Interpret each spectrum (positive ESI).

{"Id": "F1", "PrecursorMz": 107.0601, "Charge": "1+", "peak_list": [[107.060,0.79,"C6H7N2+ (precursor)"],[80.049,0.30,"C5H6N+ (HCN lost)"],[79.054,0.49],[79.029,0.91,"C4H3N2+ (C2H4 lost)"],[77.038,0.65],[62.981,0.07],[54.034,0.12,"C3H4N+ (C3H3N lost)"],[53.039,0.25,"C4H5+ (C2H2N2 lost)"],[52.019,1.00,"C3H2N+ (C3H5N lost)"],[51.023,0.10,"C4H3+ (C2H4N2 lost)"]]}
Annotation: Likely formula C6H6N2 ([M+H]+, ion C6H7N2+).

{"Id": "F2", "PrecursorMz": 271.0750, "Charge": "1+", "peak_list": [[208.044,0.15],[182.026,0.19,"C8H8NO2S+ from *Sc1cc(NC(C)=O)ccc1O"],[166.032,0.21,"C8H8NOS+"],[149.005,0.02],[140.017,1.00,"C6H6NOS+"]]}
Annotation: Likely 3-(Cystein-S-yl)paracetamol, CC(=O)Nc1ccc(O)c(SCC(N)C(=O)O)c1 (C11H14N2O4S, [M+H]+). Likely class: Carboxylic acids and derivatives.
Structure candidates for C11H14N2O4S [M+H]+, most likely first: 3-(Cystein-S-yl)paracetamol, CC(=O)Nc1ccc(O)c(SCC(N)C(=O)O)c1 74% | CC(=O)Nc1ccc(O)cc1SCC(N)C(=O)O 4% | something else 22%

{"Id": "F3", "PrecursorMz": 291.0981, "Charge": "1+", "peak_list": [[245.093,0.47],[201.103,0.18,"C12H13N2O+ (C2H2O4 lost)"],[199.087,0.32,"C12H11N2O+ (C2H4O4 lost)"],[160.076,1.00,"C10H10NO+"],[158.060,0.51,"C10H8NO+"],[146.059,0.24,"C9H8NO+"],[146.046,0.23],[130.065,0.17,"C9H8N+"],[114.055,0.15,"C5H8NO2+"],[100.040,0.20,"C4H6NO2+"]]}
Annotation: Likely formula C14H14N2O5 ([M+H]+, ion C14H15N2O5+). Likely class: Carboxylic acids and derivatives.

{"Id": "F4", "PrecursorMz": 350.1232, "Charge": "1+", "peak_list": [[350.121,1.00,"C15H21NNaO7+ (precursor)"],[332.110,0.16,"C15H19NNaO6+ (H2O lost)"],[314.101,0.13],[270.109,0.16,"C14H17NNaO3+ (CH4O4 lost)"],[230.080,0.54,"C13H12NO3+"],[201.062,0.13],[188.069,0.27,"C9H11NNaO2+"],[143.032,0.29,"C4H8NaO4+"],[104.053,0.42],[56.050,0.11,"C3H6N+"]]}
Annotation: Likely formula C15H21NO7 ([M+Na]+, ion C15H21NNaO7+).

{"Id": "F5", "PrecursorMz": 86.0968, "Charge": "1+", "peak_list": [[86.097,0.12,"C5H12N+ (precursor)"],[71.075,0.09],[70.065,0.11,"C4H8N+ (CH4 lost)"],[58.995,0.21],[57.057,0.27],[56.050,0.45,"C3H6N+ (C2H6 lost)"],[44.051,1.00],[43.055,0.78,"C3H7+ (C2H5N lost)"],[42.037,0.09],[41.039,0.99,"C3H5+ (C2H7N lost)"]]}
Annotation: Ion formula probably C5H12N+. The call may need more than this one scan.
Structure candidates for C5H11N [M+H]+, most likely first: 1-propylaziridine, CCCN1CC1 4% | 3-methylbutan-1-imine, CC(C)CC=N 3% | pentan-2-imine, CCCC(C)=N 3% | something else 90%

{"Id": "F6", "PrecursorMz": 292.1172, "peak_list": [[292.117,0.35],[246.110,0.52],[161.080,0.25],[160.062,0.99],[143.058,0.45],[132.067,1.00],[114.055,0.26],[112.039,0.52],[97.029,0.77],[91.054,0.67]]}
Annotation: Mass differences fit CH2O2 to 246.110. Small ions: 160.062 C7H6N5+, 114.055 C5H8NO2+, 112.039 C5H6NO2+, 91.054 C7H7+. No confident formula. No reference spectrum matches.

{"Id": "F7", "PrecursorMz": 169.0974, "Charge": "1+", "peak_list": [[169.097,0.13,"C8H13N2O2+ (precursor)"],[141.101,0.03],[98.060,0.07,"C5H8NO+ (C3H5NO lost)"],[96.080,0.07,"C6H10N+ (C2H3NO2 lost)"],[72.045,0.25,"C3H6NO+ (C5H7NO lost)"],[70.066,1.00,"C4H8N+ (C4H5NO2 lost)"],[44.050,0.07,"C2H6N+"]]}
Annotation: [M+H]+ of C8H12N2O2; best candidate, uncertain: Cyclo(-Ala-Pro), CC1N=C(O)C2CCCN2C1=O. Likely class: Carboxylic acids and derivatives.
Structure candidates for C8H12N2O2 [M+H]+, most likely first: Cyclo(-Ala-Pro), CC1N=C(O)C2CCCN2C1=O 67% | something else 33%

{"Id": "F8", "PrecursorMz": 199.1077, "Charge": "1+", "peak_list": [[199.107,0.10,"C9H15N2O3+ (precursor)"],[181.096,0.12,"C9H13N2O2+ (H2O lost)"],[163.088,0.37],[135.091,0.30,"C8H11N2+ (CH2O2 + H2O lost)"],[133.077,0.09,"C8H9N2+ (CH6O3 lost)"],[121.076,0.43,"C7H9N2+ (C2H6O3 lost)"],[109.076,1.00,"C6H9N2+ (C3H6O3 lost)"],[107.060,0.12,"C6H7N2+ (C3H8O3 lost)"],[66.035,0.08],[61.029,0.13,"C2H5O2+"]]}
Annotation: Likely formula C9H14N2O3 ([M+H]+, ion C9H15N2O3+). Likely class: Diazines.
Structure candidates for C9H14N2O3 [M+H]+, most likely first: 2-Methyl-3-(2',3',4'-trihydroxybutyl)pyrazine, Cc1nccnc1CC(O)C(O)CO 39% | 4-(6-methylpyrazin-2-yl)butane-1,2,3-triol, Cc1cncc(CC(O)C(O)CO)n1 14% | something else 47%

{"Id": "F9", "PrecursorMz": 219.0802, "Charge": "1+", "peak_list": [[116.054,1.00],[116.017,0.21],[112.040,0.11,"C5H6NO2+"],[99.027,0.57,"C5H7S+"],[84.045,0.15],[82.066,0.09,"C5H8N+"],[73.012,0.18,"C3H5S+"],[70.066,0.13,"C4H8N+"],[58.996,0.22,"C2H3S+"],[58.066,0.42,"C3H8N+"]]}
Annotation: Ion formula probably C8H15N2O3S+. The call may need more than this one scan.
Structure candidates for C8H14N2O3S [M+H]+, most likely first: CC1(C)NC(C(=O)NCC(=O)O)CS1 (in silico) 8% | CCC1NC(C(=O)NCC(=O)O)CS1 (in silico) 5% | something else 87%

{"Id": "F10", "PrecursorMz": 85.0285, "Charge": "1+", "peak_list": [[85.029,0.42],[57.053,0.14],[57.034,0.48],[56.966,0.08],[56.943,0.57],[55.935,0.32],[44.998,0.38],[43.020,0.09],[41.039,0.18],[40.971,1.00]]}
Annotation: Ion formula probably C4H5O2+. The call may need more than this one scan. Much of the strong signal is not assigned to this ion.

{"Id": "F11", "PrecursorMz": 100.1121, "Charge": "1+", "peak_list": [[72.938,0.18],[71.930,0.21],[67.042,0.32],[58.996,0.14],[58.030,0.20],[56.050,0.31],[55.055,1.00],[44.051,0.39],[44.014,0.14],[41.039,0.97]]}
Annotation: Mass differences fit C2H7N to 55.055, C3H9N to 41.039. No confident formula. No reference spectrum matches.

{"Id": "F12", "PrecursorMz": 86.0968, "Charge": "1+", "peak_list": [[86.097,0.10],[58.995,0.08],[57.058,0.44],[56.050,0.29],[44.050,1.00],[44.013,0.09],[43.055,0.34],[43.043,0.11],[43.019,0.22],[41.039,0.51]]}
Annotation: Mass differences fit C3H6 to 44.050, C2H7N to 41.039. Small ions: 56.050 C3H6N+, 43.055 C3H7+. No confident formula. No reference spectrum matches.

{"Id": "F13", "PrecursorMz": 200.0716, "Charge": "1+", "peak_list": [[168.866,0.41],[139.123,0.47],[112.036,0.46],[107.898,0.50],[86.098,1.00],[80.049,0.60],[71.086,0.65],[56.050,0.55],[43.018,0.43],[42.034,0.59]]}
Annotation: Small ions: 80.049 C5H6N+, 42.034 C2H4N+. No confident formula. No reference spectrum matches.

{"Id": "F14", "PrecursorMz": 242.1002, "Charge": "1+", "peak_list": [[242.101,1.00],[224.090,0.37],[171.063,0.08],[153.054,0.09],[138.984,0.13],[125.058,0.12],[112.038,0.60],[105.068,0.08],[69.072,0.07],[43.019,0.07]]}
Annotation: Small ions: 153.054 C8H9O3+. No confident formula. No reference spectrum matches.

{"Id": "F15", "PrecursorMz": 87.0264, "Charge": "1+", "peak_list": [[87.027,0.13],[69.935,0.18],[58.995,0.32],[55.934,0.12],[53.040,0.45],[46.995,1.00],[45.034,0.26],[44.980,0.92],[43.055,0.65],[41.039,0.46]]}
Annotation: Mass differences fit C2H4 to 58.995, C3H6 to 44.980. Small ions: 41.039 C3H5+. No confident formula. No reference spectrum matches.

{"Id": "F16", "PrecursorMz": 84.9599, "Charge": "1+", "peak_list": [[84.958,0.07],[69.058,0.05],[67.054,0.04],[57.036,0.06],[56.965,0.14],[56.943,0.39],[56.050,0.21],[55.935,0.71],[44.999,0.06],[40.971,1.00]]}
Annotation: Likely inorganic or metal-containing ion.

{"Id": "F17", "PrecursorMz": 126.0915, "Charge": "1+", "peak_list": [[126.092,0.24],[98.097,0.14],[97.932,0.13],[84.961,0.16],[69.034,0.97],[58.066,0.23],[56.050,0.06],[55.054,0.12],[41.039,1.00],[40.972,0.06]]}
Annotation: Ion formula C7H12NO+; adduct and structure open. This ion alone may not settle the call.

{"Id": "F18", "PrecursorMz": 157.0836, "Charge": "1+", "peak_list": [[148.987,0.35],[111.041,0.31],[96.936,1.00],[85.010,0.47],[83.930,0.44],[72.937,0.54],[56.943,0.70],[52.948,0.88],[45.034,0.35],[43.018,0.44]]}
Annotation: Mass differences fit C2H6O to 111.041. No confident formula. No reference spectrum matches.

{"Id": "F19", "PrecursorMz": 86.0968, "Charge": "1+", "peak_list": [[86.097,0.16,"C5H12N+ (precursor)"],[69.070,0.12,"C5H9+ (NH3 lost)"],[58.995,0.14],[57.943,0.20],[57.057,0.34],[56.050,0.19,"C3H6N+ (C2H6 lost)"],[44.050,1.00,"C2H6N+ (C3H6 lost)"],[44.014,0.20],[43.055,0.61,"C3H7+ (C2H5N lost)"],[41.039,0.85,"C3H5+ (C2H7N lost)"]]}
Annotation: Ion formula probably C5H12N+. The call may need more than this one scan.

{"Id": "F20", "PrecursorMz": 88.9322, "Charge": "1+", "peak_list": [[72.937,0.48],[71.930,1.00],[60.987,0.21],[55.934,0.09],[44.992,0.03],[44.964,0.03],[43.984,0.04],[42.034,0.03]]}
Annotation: Likely inorganic or metal-containing ion.

{"Id": "F21", "PrecursorMz": 280.1295, "Charge": "1+", "peak_list": [[246.077,0.14],[221.092,0.24,"C11H13N2O3+ (C2H5NO lost)"],[200.071,1.00,"C12H10NO2+ (CH8N2O2 lost)"],[182.060,0.15,"C12H8NO+ (CH10N2O3 lost)"],[175.087,0.74,"C10H11N2O+"],[166.086,0.15,"C9H12NO2+"],[120.081,0.50,"C8H10N+"],[91.054,0.30,"C7H7+"],[87.055,0.43,"C3H7N2O+"],[70.029,0.15,"C3H4NO+"]]}
Annotation: Likely asparaginyl-phenylalanine, NC(=O)CC(N)C(=O)NC(Cc1ccccc1)C(=O)O or a close isomer (C13H17N3O4, [M+H]+). Likely class: Carboxylic acids and derivatives.
Structure candidates for C13H17N3O4 [M+H]+, most likely first: asparaginyl-phenylalanine, NC(=O)CC(N)C(=O)NC(Cc1ccccc1)C(=O)O 77% | something else 23%

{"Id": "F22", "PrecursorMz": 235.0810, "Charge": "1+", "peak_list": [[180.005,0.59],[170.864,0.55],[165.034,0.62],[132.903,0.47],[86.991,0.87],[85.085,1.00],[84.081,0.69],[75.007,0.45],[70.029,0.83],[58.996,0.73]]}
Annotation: Small ions: 75.007 C2H3O3+, 70.029 C3H4NO+. No confident formula. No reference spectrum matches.

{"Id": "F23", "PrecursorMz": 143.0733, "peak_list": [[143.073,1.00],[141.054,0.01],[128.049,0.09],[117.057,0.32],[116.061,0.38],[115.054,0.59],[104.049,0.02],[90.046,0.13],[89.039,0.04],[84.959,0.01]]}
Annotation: Mass differences fit HCN to 116.061. Small ions: 128.049 C9H6N+, 115.054 C9H7+, 89.039 C7H5+. No confident formula. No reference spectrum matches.

{"Id": "F24", "PrecursorMz": 289.1625, "Charge": "1+", "peak_list": [[289.163,0.41,"C10H21N6O4+ (precursor)"],[272.136,0.72],[238.084,0.23],[212.102,0.27,"C9H14N3O3+ (CH7N3O lost)"],[196.071,0.38,"C8H10N3O3+ (C2H11N3O lost)"],[175.119,1.00,"C6H15N4O2+"],[129.047,0.26],[88.041,0.47],[70.065,0.42,"C4H8N+"],[44.050,0.31,"C2H6N+"]]}
Annotation: Ion formula probably C10H21N6O4+.
Structure candidates for C10H20N6O4 [M+H]+, most likely first: Arg-Gly-Gly, NC(N)=NCCCC(N)C(=O)NCC(=O)NCC(=O)O 21% | NC(=O)C(CC(=O)O)NC(=O)C(N)CCCN=C(N)N 6% | Gly-Gly-Arg, NCC(=O)NCC(=O)NC(CCCN=C(N)N)C(=O)O 6% | something else 67%

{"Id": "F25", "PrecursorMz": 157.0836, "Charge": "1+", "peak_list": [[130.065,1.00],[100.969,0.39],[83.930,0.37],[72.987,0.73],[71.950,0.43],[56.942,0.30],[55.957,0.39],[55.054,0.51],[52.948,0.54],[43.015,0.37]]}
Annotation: No confident formula. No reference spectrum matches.

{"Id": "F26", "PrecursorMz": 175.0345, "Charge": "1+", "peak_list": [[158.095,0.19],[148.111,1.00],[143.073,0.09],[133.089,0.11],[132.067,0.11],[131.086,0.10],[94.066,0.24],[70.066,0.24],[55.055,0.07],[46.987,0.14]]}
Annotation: No confident formula. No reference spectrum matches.

{"Id": "F27", "PrecursorMz": 144.0811, "Charge": "1+", "peak_list": [[144.080,1.00,"C10H10N+ (precursor)"],[128.051,0.11],[127.054,0.21,"C10H7+ (NH3 lost)"],[117.068,0.31],[116.056,0.10],[115.053,0.23,"C9H7+ (CH3N lost)"],[103.054,0.04,"C8H7+ (C2H3N lost)"],[91.054,0.08,"C7H7+ (C3H3N lost)"],[77.038,0.05,"C6H5+ (C4H5N lost)"],[55.934,0.06]]}
Annotation: Ion formula C10H10N+; adduct and structure open. Possibly formed in the source.

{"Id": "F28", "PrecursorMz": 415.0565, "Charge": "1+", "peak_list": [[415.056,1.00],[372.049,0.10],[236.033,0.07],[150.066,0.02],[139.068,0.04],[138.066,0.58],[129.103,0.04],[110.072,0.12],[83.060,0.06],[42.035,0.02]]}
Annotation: Mass differences fit HNCO to 372.049. Small ions: 138.066 C6H8N3O+, 83.060 C4H7N2+. No confident formula. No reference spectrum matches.

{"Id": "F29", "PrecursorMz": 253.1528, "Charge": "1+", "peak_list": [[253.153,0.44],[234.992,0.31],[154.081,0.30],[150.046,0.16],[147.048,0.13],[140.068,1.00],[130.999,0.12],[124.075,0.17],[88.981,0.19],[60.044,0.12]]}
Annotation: Small ions: 60.044 C2H6NO+. No confident formula. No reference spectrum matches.

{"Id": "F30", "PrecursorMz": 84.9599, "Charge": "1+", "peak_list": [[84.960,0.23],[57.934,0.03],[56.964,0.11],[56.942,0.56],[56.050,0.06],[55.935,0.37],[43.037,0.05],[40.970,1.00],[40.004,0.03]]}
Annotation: Likely inorganic or metal-containing ion.

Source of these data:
Species: Homo sapiens
MS platform: 6545 Q-TOF LC/MS
Study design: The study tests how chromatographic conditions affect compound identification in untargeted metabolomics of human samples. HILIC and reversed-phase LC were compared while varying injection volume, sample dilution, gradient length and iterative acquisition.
Dose: 25 uL injection
Project: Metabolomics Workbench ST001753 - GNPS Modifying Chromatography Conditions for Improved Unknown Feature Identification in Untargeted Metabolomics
Tags: GNPS
